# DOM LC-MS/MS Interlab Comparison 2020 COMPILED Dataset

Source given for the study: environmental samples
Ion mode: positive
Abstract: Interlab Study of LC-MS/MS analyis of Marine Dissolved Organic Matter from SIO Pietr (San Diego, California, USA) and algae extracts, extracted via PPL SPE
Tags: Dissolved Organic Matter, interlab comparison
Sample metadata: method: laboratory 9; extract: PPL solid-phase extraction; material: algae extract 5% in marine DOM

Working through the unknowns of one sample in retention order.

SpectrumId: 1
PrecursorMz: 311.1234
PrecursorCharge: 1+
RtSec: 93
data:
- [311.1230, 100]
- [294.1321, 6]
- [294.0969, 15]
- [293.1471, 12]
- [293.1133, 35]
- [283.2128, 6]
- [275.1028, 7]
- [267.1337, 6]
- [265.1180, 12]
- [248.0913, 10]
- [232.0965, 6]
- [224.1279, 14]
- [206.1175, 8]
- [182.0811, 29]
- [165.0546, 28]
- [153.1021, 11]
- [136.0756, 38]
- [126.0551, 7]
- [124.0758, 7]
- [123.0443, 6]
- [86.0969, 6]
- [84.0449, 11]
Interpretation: Tentatively Glutamyltyrosine, NC(CCC(=O)NC(Cc1ccc(O)cc1)C(=O)O)C(=O)O or a related isomer (C14H18N2O6, [M+H]+). Likely class: Carboxylic acids and derivatives. (p = 0.66).
Chance of each structure for C14H18N2O6 [M+H]+: NC(=O)CCC(NC(Cc1ccc(O)cc1)C(=O)O)C(=O)O: 0.21; Glutamyltyrosine, NC(CCC(=O)NC(Cc1ccc(O)cc1)C(=O)O)C(=O)O: 0.15; other: 0.64
Annotated peaks: 84.0449 C4H6NO+; 86.0969 C5H12N+; 123.0443 C7H7O2+; 124.0758 C7H10NO+; 126.0551 C6H8NO2+; 136.0756 C8H10NO+; 153.1021 C8H13N2O+; 165.0546 C9H9O3+; 182.0811 C9H12NO3+; 206.1175 C12H16NO2+; 224.1279 C12H18NO3+ loss of C2HNO3; 232.0965 C13H14NO3+ loss of CH5NO3; 248.0913 C13H14NO4+ loss of CH5NO2; 265.1180 C13H17N2O4+ loss of CH2O2; 267.1337 C13H19N2O4+ loss of CO2; 275.1028 C14H15N2O4+ loss of 2 H2O; 293.1133 C14H17N2O5+ loss of H2O; 294.0969 C14H16NO6+ loss of NH3; 311.1230 C14H19N2O6+ precursor

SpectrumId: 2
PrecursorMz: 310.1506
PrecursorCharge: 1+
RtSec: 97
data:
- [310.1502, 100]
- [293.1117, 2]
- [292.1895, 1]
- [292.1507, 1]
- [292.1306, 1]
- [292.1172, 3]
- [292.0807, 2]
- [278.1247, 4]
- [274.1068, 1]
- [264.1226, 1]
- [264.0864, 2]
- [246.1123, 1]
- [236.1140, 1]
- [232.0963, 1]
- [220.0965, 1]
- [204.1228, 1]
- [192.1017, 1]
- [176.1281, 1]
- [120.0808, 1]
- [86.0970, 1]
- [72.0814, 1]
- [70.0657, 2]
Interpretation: Precursor loses CH4O to 278.1247. Low-mass fragments fit 120.0808 C8H10N+, 86.0970 C5H12N+, 72.0814 C4H10N+, 70.0657 C4H8N+. Commonly read as 120.0808 (phenylalanine immonium), 86.0970 (leucine or isoleucine immonium), 70.0657 (proline immonium), though other structures fit. Formula: undetermined. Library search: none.

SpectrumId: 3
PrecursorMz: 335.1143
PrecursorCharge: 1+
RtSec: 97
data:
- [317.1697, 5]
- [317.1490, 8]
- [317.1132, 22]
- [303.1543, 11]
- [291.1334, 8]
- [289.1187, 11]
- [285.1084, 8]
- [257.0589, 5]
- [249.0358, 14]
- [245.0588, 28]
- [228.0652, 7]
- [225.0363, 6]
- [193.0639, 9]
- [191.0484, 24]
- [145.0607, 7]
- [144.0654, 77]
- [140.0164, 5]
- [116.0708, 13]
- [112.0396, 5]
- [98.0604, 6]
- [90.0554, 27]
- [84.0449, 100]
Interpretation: Low-mass fragments fit 145.0607 C5H9N2O3+, 144.0654 C6H10NO3+, 116.0708 C5H10NO2+, 112.0396 C5H6NO2+, 98.0604 C5H8NO+, 90.0554 C3H8NO2+, 84.0449 C4H6NO+. Commonly read as 84.0449 (glutamate or glutamine fragment), though other structures fit. Formula: undetermined. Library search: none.

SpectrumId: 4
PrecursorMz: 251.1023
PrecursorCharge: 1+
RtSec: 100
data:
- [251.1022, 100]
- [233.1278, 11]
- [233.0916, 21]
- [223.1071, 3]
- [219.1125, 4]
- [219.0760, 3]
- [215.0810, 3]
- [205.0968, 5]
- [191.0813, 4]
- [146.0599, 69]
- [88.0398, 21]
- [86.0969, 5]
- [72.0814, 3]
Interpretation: Ion C12H15N2O4+, likely [M+H]+ of C12H14N2O4; structure open. (p = 0.76).
Chance of each structure for C12H14N2O4 [M+H]+: COC(=O)C(N)CC1(O)C(=O)Nc2ccccc21 (in silico): 0.10; other: 0.90
Annotated peaks: 72.0814 C4H10N+; 88.0398 C3H6NO2+; 146.0599 C9H8NO+; 191.0813 C10H11N2O2+ loss of C2H4O2; 205.0968 C11H13N2O2+ loss of CH2O2; 219.0760 C11H11N2O3+ loss of CH4O; 251.1022 C12H15N2O4+ precursor

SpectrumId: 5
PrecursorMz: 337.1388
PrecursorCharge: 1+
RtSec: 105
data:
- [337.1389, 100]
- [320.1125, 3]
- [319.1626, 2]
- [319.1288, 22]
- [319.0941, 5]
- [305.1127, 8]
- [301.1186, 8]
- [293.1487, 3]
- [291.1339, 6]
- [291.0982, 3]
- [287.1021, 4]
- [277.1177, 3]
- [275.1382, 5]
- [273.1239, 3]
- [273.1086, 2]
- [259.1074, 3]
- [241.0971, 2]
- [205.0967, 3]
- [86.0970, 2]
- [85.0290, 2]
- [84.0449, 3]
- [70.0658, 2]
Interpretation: Ion formula probably C16H21N2O6+. (p = 0.85).
Annotated peaks: 70.0658 C4H8N+; 84.0449 C4H6NO+; 85.0290 C4H5O2+; 86.0970 C5H12N+; 205.0967 C11H13N2O2+; 241.0971 C14H13N2O2+ loss of C2H8O4; 259.1074 C14H15N2O3+ loss of C2H6O3; 273.1086 C11H17N2O6+ loss of C5H4; 273.1239 C15H17N2O3+ loss of CH2O2 + H2O; 291.0982 C14H15N2O5+ loss of C2H6O; 291.1339 C15H19N2O4+ loss of CH2O2; 301.1186 C16H17N2O4+ loss of 2 H2O; 319.1288 C16H19N2O5+ loss of H2O; 337.1389 C16H21N2O6+ precursor

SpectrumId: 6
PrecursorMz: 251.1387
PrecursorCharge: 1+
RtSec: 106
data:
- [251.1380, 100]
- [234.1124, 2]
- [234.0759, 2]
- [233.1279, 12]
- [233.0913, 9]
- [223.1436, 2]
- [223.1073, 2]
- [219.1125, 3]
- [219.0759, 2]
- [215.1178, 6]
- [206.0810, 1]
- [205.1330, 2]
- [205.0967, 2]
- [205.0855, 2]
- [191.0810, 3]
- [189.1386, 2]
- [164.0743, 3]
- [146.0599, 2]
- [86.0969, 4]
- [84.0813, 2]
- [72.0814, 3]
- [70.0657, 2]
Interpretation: Precursor loses H2O to 233.1279, CH4O to 219.1125, 2 H2O to 215.1178, C2H6O to 205.0967. Low-mass fragments fit 146.0599 C9H8NO+, 86.0969 C5H12N+, 84.0813 C5H10N+, 72.0814 C4H10N+, 70.0657 C4H8N+. Commonly read as 86.0969 (leucine or isoleucine immonium), 84.0813 (lysine or pipecolate immonium), 70.0657 (proline immonium), though other structures fit. Formula: undetermined. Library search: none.

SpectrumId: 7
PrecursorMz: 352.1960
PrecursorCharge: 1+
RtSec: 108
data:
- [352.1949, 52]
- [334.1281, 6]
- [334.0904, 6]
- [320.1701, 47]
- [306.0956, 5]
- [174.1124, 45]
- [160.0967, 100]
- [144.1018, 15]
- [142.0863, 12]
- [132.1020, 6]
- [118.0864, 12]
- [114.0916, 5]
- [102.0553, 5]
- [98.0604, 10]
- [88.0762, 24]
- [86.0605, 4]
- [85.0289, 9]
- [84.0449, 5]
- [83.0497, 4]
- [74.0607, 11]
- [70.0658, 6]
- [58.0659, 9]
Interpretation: Precursor loses CH4O to 320.1701. Low-mass fragments fit 174.1124 C8H16NO3+, 160.0967 C7H14NO3+, 144.1018 C7H14NO2+, 142.0863 C7H12NO2+, 132.1020 C6H14NO2+, 118.0864 C5H12NO2+, 102.0553 C4H8NO2+, 98.0604 C5H8NO+, 88.0762 C4H10NO+, 85.0289 C4H5O2+, 74.0607 C3H8NO+, 70.0658 C4H8N+. Formula: undetermined. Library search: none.

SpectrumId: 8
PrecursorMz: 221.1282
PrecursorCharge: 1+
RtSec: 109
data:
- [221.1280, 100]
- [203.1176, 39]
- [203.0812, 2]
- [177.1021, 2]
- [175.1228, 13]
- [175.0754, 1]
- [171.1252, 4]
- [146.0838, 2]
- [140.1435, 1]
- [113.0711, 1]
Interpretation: Ion C12H17N2O2+, likely [M+H]+ of C12H16N2O2; structure open. (p = 0.75).
Annotated peaks: 175.1228 C11H15N2+ loss of CH2O2; 177.1021 C10H13N2O+ loss of C2H4O; 203.1176 C12H15N2O+ loss of H2O; 221.1280 C12H17N2O2+ precursor

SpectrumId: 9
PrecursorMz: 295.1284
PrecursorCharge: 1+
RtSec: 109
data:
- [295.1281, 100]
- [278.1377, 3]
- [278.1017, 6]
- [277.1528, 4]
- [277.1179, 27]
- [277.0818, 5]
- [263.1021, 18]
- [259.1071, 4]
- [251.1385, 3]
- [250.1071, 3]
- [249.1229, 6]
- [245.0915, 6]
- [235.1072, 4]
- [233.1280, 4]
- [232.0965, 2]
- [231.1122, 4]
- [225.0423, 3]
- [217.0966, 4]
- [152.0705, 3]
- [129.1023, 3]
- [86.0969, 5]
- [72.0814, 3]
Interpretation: Ion C14H19N2O5+, likely [M+H]+ of C14H18N2O5; structure open.

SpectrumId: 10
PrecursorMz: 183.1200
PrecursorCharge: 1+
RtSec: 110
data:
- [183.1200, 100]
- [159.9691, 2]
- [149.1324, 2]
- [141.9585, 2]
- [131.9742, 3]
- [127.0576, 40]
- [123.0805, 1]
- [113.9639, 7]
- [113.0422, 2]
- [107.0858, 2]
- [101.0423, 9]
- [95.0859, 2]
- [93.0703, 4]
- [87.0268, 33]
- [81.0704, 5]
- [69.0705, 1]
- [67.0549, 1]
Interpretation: Ion formula probably C11H19S+. (p = 0.76).
Annotated peaks: 81.0704 C6H9+; 87.0268 C4H7S+ loss of C7H12; 93.0703 C7H9+ loss of C4H10S; 95.0859 C7H11+ loss of C4H8S; 101.0423 C5H9S+ loss of C6H10; 113.0422 C6H9S+ loss of C5H10; 127.0576 C7H11S+ loss of C4H8; 149.1324 C11H17+ loss of H2S; 183.1200 C11H19S+ precursor

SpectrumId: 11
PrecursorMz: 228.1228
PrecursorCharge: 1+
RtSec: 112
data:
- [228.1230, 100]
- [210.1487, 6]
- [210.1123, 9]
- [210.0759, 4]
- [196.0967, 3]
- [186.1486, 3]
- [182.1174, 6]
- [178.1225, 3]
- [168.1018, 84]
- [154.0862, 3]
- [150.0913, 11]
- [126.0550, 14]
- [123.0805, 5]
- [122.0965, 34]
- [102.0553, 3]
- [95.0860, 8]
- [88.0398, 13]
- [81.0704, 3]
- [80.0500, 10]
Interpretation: Ion C11H18NO4+, likely [M+H]+ of C11H17NO4; structure open. Likely class: Carboxylic acids and derivatives. (p = 0.71).
Annotated peaks: 80.0500 C5H6N+; 88.0398 C3H6NO2+; 95.0860 C7H11+; 122.0965 C8H12N+; 123.0805 C8H11O+; 126.0550 C6H8NO2+; 150.0913 C9H12NO+ loss of C2H6O3; 168.1018 C9H14NO2+ loss of C2H4O2; 182.1174 C10H16NO2+ loss of CH2O2; 210.1123 C11H16NO3+ loss of H2O; 228.1230 C11H18NO4+ precursor

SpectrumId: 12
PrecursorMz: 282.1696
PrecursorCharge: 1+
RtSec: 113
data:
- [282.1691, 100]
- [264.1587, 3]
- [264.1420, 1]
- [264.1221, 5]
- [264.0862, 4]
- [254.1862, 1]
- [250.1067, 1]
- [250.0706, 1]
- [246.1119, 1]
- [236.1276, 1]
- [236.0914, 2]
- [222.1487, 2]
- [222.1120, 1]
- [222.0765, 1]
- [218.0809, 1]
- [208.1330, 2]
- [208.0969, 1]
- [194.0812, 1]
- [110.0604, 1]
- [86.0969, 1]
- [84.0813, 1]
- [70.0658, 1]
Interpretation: Ion formula probably C15H24NO4+.

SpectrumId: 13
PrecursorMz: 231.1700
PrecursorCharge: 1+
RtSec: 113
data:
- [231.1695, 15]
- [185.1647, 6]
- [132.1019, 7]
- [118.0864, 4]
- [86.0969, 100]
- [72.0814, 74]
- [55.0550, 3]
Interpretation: Tentatively ValylIsoleucine, CCC(C)C(NC(=O)C(N)C(C)C)C(=O)O or a related isomer (C11H22N2O3, [M+H]+). Likely class: Carboxylic acids and derivatives. (p = 0.55).
Annotated peaks: 72.0814 C4H10N+; 86.0969 C5H12N+; 132.1019 C6H14NO2+ loss of C5H9NO; 185.1647 C10H21N2O+ loss of CH2O2; 231.1695 C11H23N2O3+ precursor

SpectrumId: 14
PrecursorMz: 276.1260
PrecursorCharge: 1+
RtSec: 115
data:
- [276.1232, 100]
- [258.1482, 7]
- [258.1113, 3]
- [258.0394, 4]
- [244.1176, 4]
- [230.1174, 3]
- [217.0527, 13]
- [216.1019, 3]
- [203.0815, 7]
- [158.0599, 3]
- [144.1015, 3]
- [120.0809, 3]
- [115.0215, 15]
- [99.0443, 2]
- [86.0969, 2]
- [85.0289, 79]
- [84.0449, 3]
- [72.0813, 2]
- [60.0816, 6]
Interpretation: Precursor loses C3H9N to 217.0527. Candidate ion formulas, none certain: C12H22NO4S+ 0.77. The first would be C12H21NO4S as [M+H]+. If C12H22NO4S+: fragments: 217.0527 C9H13O4S+, 144.1015 C7H14NO2+, 115.0215 C5H7OS+, 85.0289 C4H5O2+, 60.0816 C3H10N+. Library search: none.

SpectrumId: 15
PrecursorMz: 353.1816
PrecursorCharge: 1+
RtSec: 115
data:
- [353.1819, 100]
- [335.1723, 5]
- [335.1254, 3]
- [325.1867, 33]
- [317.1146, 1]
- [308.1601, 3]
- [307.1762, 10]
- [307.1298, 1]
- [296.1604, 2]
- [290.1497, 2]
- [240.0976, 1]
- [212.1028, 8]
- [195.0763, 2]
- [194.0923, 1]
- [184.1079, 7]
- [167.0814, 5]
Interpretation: Ion formula C16H25N4O5+; adduct and structure open.

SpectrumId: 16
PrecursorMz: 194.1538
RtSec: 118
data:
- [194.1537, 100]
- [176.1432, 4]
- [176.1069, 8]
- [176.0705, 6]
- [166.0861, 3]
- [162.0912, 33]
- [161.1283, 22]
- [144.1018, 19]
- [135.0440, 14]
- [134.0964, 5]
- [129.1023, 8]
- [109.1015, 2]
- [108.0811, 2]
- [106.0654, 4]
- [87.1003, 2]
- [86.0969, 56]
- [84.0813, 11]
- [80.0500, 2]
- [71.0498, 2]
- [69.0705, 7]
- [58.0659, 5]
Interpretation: Ion formula probably C12H20NO+.

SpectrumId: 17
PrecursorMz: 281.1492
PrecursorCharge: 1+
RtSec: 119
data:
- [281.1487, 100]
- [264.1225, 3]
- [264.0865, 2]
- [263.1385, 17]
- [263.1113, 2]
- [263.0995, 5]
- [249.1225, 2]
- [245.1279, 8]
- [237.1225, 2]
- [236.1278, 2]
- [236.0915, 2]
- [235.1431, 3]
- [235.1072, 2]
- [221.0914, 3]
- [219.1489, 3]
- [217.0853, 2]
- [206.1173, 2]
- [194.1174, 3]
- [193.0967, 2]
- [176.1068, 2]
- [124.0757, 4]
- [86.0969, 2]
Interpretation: Ion formula C14H21N2O4+; adduct and structure open.

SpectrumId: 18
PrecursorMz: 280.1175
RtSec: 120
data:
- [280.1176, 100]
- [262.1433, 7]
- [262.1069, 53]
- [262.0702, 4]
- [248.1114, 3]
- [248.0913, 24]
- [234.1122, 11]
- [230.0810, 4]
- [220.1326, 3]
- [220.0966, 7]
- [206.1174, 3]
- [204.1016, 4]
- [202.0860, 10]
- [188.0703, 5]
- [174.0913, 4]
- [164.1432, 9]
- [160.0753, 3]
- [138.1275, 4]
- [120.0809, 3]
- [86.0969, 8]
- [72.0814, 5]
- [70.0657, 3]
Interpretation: Ion formula C14H18NO5+; adduct and structure open. (p = 1.00).
Annotated peaks: 70.0657 C4H8N+; 72.0814 C4H10N+; 86.0969 C5H12N+; 120.0809 C8H10N+; 160.0753 C10H10NO+; 164.1432 C11H18N+; 174.0913 C11H12NO+; 188.0703 C11H10NO2+ loss of C3H8O3; 202.0860 C12H12NO2+ loss of C2H6O3; 204.1016 C12H14NO2+ loss of C2H4O3; 206.1174 C12H16NO2+ loss of C2H2O3; 220.0966 C12H14NO3+ loss of C2H4O2; 230.0810 C13H12NO3+ loss of CH6O2; 234.1122 C13H16NO3+ loss of CH2O2; 248.0913 C13H14NO4+ loss of CH4O; 280.1176 C14H18NO5+ precursor

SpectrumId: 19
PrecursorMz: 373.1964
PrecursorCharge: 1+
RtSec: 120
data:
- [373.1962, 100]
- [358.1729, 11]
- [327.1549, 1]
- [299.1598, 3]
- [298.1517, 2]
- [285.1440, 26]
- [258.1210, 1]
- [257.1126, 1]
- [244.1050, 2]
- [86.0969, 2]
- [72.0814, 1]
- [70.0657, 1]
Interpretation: Ion C17H29N2O7+, likely [M+H]+ of C17H28N2O7; structure open.

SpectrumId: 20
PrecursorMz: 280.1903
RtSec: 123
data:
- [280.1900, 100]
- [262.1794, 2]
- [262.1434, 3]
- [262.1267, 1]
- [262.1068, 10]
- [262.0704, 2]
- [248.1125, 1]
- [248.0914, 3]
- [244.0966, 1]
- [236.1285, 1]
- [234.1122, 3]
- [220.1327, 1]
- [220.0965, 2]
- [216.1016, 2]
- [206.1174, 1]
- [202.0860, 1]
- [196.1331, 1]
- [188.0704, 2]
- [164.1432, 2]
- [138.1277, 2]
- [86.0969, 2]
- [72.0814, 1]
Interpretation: Ion formula probably C16H26NO3+. This scan alone may not settle the call.

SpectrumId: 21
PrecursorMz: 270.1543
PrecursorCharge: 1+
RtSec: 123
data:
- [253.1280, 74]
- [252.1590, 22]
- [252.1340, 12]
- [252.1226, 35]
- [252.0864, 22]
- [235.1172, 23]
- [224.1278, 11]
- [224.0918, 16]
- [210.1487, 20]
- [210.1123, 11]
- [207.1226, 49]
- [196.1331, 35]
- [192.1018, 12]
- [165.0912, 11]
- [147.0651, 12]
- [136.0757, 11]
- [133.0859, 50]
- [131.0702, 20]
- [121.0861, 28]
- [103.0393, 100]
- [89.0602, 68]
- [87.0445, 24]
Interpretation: Ion formula probably C10H24NO7+. (p = 0.79).
Annotated peaks: 87.0445 C4H7O2+; 89.0602 C4H9O2+; 103.0393 C4H7O3+; 121.0861 C5H13O3+; 131.0702 C6H11O3+; 133.0859 C6H13O3+; 136.0757 C8H10NO+; 147.0651 C6H11O4+; 207.1226 C9H19O5+ loss of CH5NO2; 235.1172 C10H19O6+ loss of H2O + NH3; 253.1280 C10H21O7+ loss of NH3

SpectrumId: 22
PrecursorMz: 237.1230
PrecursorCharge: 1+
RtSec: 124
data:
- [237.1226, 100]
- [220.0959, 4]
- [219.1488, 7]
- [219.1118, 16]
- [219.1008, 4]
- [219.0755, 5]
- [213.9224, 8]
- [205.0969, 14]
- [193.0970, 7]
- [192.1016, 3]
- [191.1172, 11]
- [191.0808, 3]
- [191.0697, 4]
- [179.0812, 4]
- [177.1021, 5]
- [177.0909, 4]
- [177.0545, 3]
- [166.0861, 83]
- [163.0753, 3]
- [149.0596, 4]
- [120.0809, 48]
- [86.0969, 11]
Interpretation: Tentatively Ala-phe, CC(N)C(=O)NC(Cc1ccccc1)C(=O)O or a related isomer (C12H16N2O3, [M+H]+). (p = 0.53).
Annotated peaks: 86.0969 C5H12N+; 120.0809 C8H10N+; 149.0596 C9H9O2+ loss of C3H8N2O; 166.0861 C9H12NO2+ loss of C3H5NO; 177.0909 C11H13O2+ loss of CH4N2O; 177.1021 C10H13N2O+ loss of C2H4O2; 179.0812 C9H11N2O2+ loss of C3H6O; 193.0970 C10H13N2O2+ loss of C2H4O; 205.0969 C11H13N2O2+ loss of CH4O; 237.1226 C12H17N2O3+ precursor
